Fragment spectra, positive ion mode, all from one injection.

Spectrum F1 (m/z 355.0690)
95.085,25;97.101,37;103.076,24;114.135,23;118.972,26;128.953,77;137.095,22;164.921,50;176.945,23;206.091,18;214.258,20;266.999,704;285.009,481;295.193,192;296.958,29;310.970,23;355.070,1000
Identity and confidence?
Reads as siloxane background ion. Estimated probability 0.95. Retention time: 524 s.

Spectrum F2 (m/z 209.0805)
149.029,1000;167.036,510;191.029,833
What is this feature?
Ion formula probably C11H13O4+. A better scan would help confirm this. Much of the strong signal is not assigned to this ion. Retention time: 480 s.

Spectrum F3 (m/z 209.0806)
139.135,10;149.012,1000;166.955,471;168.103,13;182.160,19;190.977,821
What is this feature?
Ion formula probably C11H13O4+. A better scan would help confirm this. Much of the strong signal is not assigned to this ion. Retention time: 506 s.

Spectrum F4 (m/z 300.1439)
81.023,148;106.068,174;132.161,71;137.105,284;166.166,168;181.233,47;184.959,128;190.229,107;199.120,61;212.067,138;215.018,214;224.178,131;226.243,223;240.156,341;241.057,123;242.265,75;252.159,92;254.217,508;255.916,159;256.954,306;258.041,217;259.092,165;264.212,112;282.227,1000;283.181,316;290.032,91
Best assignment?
Ion formula probably C15H18N5O2+. A better scan would help confirm this. Retention time: 528 s.

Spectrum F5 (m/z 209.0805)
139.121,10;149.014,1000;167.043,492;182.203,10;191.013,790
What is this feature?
Ion formula probably C11H13O4+. A better scan would help confirm this. Much of the strong signal is not assigned to this ion. Retention time: 515 s.

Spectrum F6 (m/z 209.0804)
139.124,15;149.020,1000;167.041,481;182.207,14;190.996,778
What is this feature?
Ion formula probably C11H13O4+. Much of the strong signal is not assigned to this ion. Retention time: 497 s.

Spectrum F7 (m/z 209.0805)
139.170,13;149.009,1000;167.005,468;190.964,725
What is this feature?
Ion formula probably C11H13O4+. Much of the strong signal is not assigned to this ion. Retention time: 471 s.

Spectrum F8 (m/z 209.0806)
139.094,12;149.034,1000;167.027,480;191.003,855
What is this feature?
Ion formula probably C11H13O4+. A better scan would help confirm this. Much of the strong signal is not assigned to this ion. Retention time: 532 s.

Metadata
MS platform: LTQ Velos ETD
Method: LC-MS/MS lipidomics positive mode
Run type: blank
Study: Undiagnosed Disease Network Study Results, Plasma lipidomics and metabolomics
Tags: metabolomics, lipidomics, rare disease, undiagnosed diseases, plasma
